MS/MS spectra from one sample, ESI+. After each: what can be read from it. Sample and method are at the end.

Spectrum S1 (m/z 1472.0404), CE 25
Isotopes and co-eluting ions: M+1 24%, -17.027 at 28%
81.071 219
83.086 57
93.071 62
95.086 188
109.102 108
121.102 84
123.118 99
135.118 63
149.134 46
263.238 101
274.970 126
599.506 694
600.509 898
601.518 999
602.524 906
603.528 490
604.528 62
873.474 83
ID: The ion is C81H150NO17P2+. The selected precursor is its M+1 isotope peak. Observed at 946 s.

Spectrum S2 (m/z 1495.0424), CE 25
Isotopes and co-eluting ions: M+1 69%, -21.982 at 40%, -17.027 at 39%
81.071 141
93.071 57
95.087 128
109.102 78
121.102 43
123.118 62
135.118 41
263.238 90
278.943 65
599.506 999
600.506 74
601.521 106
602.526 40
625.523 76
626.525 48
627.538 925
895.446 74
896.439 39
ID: Tentative composition C83H150NO17P2+. Some main peaks are unassigned, so the spectrum may be mixed. Observed at 947 s.

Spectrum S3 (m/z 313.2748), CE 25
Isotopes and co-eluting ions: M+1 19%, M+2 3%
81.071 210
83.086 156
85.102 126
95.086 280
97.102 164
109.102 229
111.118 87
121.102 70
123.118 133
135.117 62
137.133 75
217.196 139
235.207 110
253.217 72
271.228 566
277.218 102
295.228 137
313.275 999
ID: The ion is C19H37O3+. Possibly formed in the source. Observed at 947 s.
Annotated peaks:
  313.275: C19H37O3+ (precursor)
  235.207: C16H27O+ (loss of C3H10O2)
  137.133: C10H17+
  135.117: C10H15+
  123.118: C9H15+
  121.102: C9H13+
  111.118: C8H15+
  109.102: C8H13+
  97.102: C7H13+
  95.086: C7H11+
  85.102: C6H13+
  83.086: C6H11+
  81.071: C6H9+

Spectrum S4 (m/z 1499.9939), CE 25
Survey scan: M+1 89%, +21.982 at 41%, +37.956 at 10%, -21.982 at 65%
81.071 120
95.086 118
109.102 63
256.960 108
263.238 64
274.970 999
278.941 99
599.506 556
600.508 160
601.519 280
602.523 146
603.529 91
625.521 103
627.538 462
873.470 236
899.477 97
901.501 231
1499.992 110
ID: Tentative composition C83H146NaO17P2+. Some main peaks are unassigned, so the spectrum may be mixed. Observed at 949 s.

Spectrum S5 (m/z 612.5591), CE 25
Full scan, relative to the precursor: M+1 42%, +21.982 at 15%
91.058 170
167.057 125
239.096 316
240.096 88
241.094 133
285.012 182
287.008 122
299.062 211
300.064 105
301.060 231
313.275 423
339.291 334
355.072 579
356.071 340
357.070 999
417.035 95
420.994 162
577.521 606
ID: The ion is C37H74NO5+. Some main peaks are unassigned, so the spectrum may be mixed. Observed at 950 s.

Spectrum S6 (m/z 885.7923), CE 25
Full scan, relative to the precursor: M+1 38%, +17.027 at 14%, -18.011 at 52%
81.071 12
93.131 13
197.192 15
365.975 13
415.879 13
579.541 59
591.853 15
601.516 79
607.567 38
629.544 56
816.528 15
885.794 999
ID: The ion is C55H106NaO6+. This scan alone may not settle the call. Observed at 950 s.

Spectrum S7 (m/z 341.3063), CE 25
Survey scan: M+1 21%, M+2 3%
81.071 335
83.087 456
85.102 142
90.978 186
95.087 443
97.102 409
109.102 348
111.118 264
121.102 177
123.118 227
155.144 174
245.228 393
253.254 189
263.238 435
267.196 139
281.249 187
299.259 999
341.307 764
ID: Ion C21H41O3+, likely [M+H]+ of C21H40O3; structure open. Observed at 952 s.
Annotated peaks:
  341.307: C21H41O3+ (precursor)
  281.249: C18H33O2+ (loss of C3H8O)
  263.238: C18H31O+ (loss of C3H10O2)
  253.254: C17H33O+ (loss of C4H8O2)
  245.228: C18H29+ (loss of C3H12O3)
  155.144: C10H19O+
  123.118: C9H15+
  121.102: C9H13+
  111.118: C8H15+
  109.102: C8H13+
  97.102: C7H13+
  95.087: C7H11+
  85.102: C6H13+
  83.087: C6H11+
  81.071: C6H9+

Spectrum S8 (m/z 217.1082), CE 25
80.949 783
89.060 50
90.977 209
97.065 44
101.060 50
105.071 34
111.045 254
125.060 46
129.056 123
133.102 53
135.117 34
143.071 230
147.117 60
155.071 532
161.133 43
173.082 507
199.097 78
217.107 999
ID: Small ions: 147.117 C11H15+, 129.056 C6H9O3+, 111.045 C6H7O2+, 101.060 C5H9O2+, 97.065 C6H9O+, 89.060 C4H9O2+. No confident formula. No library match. The spectrum may be mixed. Observed at 953 s.

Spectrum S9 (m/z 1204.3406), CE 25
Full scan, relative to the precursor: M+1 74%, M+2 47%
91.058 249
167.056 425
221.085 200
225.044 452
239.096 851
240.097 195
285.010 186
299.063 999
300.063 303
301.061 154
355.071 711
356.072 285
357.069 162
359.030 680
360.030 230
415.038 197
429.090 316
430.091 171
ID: Likely siloxane background ion. Observed at 953 s.

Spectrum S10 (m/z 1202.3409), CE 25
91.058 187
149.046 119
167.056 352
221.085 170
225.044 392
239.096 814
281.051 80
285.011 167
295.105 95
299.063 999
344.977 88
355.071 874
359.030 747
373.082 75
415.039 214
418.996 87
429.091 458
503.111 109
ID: Likely siloxane background ion. Observed at 953 s.

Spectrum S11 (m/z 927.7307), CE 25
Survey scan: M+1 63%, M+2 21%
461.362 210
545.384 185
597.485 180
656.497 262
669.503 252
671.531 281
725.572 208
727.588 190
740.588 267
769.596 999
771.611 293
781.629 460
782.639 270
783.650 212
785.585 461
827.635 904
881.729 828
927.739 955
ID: Mass differences fit CH2O2 to 881.729. No confident formula. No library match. Observed at 954 s.

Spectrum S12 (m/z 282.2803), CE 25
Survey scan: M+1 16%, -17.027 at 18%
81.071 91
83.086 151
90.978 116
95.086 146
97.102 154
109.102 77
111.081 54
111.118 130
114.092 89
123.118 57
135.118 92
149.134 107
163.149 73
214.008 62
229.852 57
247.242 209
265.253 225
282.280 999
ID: The ion is C18H36NO+. Class: Fatty Acyls. Observed at 954 s.
Annotated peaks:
  282.280: C18H36NO+ (precursor)
  149.134: C11H17+
  135.118: C10H15+
  123.118: C9H15+
  114.092: C6H12NO+
  111.118: C8H15+
  111.081: C7H11O+
  109.102: C8H13+
  97.102: C7H13+
  95.086: C7H11+
  83.086: C6H11+
  81.071: C6H9+

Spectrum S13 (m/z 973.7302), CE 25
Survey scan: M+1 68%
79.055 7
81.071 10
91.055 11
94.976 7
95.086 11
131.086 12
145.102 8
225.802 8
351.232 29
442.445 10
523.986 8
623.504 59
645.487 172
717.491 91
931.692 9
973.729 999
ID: The ion is C63H98NaO6+. Class: Glycerolipids. Observed at 955 s.
Annotated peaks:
  973.729: C63H98NaO6+ (precursor)
  717.491: C47H66NaO4+
  623.504: C39H68NaO4+
  351.232: C22H32NaO2+
  145.102: C11H13+
  131.086: C10H11+
  95.086: C7H11+
  94.976: C2NaO3+
  91.055: C7H7+
  81.071: C6H9+
  79.055: C6H7+

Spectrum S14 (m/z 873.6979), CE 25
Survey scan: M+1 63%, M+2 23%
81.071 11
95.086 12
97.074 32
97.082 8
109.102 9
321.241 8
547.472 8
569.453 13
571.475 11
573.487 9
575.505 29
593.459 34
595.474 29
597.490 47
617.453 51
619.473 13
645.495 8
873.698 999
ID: The ion is C55H94NaO6+. Class: Glycerolipids. Observed at 956 s.
Annotated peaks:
  873.698: C55H94NaO6+ (precursor)
  619.473: C39H64NaO4+
  597.490: C37H66NaO4+
  595.474: C37H64NaO4+
  593.459: C37H62NaO4+
  575.505: C35H68NaO4+
  547.472: C33H64NaO4+
  321.241: C18H34NaO3+
  109.102: C8H13+
  95.086: C7H11+
  81.071: C6H9+

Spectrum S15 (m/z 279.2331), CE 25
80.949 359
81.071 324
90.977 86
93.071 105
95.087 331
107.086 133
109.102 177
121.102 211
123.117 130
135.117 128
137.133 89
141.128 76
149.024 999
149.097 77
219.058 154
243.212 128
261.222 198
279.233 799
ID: The ion is C18H31O2+. The spectrum may be mixed. Observed at 957 s.

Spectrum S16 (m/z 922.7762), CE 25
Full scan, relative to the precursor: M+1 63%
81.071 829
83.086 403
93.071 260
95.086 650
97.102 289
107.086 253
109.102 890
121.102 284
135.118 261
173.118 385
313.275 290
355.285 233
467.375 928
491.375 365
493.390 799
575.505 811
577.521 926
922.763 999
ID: Tentative composition C59H102NO6+. The selected precursor is its M+2 isotope peak. Observed at 958 s.

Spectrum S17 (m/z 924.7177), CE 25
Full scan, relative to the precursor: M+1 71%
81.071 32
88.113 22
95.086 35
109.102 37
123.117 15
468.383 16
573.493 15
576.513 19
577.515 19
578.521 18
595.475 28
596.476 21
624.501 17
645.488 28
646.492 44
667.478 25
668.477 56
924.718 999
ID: The ion is C59H96NaO6+. The selected precursor is its M+1 isotope peak. Observed at 958 s.

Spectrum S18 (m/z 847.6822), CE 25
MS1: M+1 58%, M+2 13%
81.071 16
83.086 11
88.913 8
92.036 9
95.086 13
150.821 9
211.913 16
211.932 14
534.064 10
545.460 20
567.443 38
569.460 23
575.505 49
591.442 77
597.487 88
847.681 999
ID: The ion is C53H92NaO6+. Class: Glycerolipids. Observed at 958 s.
Annotated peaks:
  847.681: C53H92NaO6+ (precursor)
  591.442: C37H60NaO4+
  575.505: C35H68NaO4+
  95.086: C7H11+
  83.086: C6H11+
  81.071: C6H9+

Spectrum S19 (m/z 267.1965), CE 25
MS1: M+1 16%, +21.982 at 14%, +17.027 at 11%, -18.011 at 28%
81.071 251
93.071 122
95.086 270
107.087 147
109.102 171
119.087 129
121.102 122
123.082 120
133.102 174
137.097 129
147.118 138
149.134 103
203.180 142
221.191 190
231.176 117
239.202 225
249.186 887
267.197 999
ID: The ion is C16H27O3+. Observed at 958 s.
Annotated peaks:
  267.197: C16H27O3+ (precursor)
  239.202: C15H27O2+ (loss of CO)
  231.176: C16H23O+ (loss of 2 H2O)
  221.191: C15H25O+ (loss of CH2O2)
  203.180: C15H23+ (loss of CH2O2 + H2O)
  149.134: C11H17+
  147.118: C11H15+
  137.097: C9H13O+
  133.102: C10H13+
  123.082: C8H11O+
  121.102: C9H13+
  119.087: C9H11+
  109.102: C8H13+
  107.087: C8H11+
  95.086: C7H11+
  93.071: C7H9+
  81.071: C6H9+

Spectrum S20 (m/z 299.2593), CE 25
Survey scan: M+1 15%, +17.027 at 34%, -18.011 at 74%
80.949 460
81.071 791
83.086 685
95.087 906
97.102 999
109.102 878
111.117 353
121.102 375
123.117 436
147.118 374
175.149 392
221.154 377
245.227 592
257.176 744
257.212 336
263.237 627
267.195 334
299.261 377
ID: Ion C18H35O3+, likely [M+H]+ of C18H34O3; structure open. Observed at 960 s.
Annotated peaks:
  299.261: C18H35O3+ (precursor)
  147.118: C11H15+
  123.117: C9H15+
  121.102: C9H13+
  111.117: C8H15+
  109.102: C8H13+
  97.102: C7H13+
  95.087: C7H11+
  83.086: C6H11+
  81.071: C6H9+
Chance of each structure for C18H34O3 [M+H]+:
  FA 18:1+1O, CCCCCCCCC1OC1CCCCCCCC(=O)O, p=0.11
  10-Oxooctadecanoic acid, CCCCCCCCC(=O)CCCCCCCCC(=O)O, p=0.05
  12-Oxooctadecanoic acid, CCCCCCC(=O)CCCCCCCCCCC(=O)O, p=0.04
  something else, p=0.80

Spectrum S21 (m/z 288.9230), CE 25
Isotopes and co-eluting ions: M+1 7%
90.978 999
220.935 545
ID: Likely inorganic or metal-containing ion. Observed at 961 s.

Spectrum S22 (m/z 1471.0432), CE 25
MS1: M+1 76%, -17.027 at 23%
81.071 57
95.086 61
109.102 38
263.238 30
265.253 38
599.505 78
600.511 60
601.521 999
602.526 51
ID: The ion is C81H150NO17P2+. Some main peaks are unassigned, so the spectrum may be mixed. Observed at 962 s.

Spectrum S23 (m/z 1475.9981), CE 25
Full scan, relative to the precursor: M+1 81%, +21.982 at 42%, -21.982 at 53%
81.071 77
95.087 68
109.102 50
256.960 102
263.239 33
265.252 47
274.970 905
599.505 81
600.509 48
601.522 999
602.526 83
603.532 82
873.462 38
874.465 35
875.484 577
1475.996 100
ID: Tentative composition C81H146NaO17P2+. Some main peaks are unassigned, so the spectrum may be mixed. Observed at 963 s.

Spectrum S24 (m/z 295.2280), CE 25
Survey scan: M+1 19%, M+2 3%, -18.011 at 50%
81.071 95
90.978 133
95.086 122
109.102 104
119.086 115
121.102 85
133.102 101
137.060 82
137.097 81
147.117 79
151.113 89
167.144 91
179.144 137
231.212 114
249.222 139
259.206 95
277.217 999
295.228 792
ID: The ion is C18H31O3+. Observed at 964 s.

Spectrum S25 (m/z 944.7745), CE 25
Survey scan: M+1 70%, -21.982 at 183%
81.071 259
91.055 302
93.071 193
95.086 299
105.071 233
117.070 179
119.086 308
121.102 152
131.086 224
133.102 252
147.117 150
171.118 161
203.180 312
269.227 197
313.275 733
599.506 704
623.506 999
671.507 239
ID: Tentative composition C61H102NO6+. Observed at 965 s.
Annotated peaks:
  671.507: C45H67O4+
  623.506: C41H67O4+
  599.506: C39H67O4+
  203.180: C15H23+
  171.118: C13H15+
  147.117: C11H15+
  133.102: C10H13+
  131.086: C10H11+
  121.102: C9H13+
  119.086: C9H11+
  117.070: C9H9+
  105.071: C8H9+
  95.086: C7H11+
  93.071: C7H9+
  91.055: C7H7+
  81.071: C6H9+

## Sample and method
Source: Mus musculus
Mass spectrometer: Thermo Q Exactive Plus Orbitrap
Study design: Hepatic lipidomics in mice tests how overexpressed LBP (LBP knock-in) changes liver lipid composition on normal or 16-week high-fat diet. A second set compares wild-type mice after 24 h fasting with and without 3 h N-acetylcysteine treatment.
Genotype: wild type
Method: positive mode, reversed phase C18
Material: liver
Treatment: high-fat diet
Time: 16 weeks
Dataset: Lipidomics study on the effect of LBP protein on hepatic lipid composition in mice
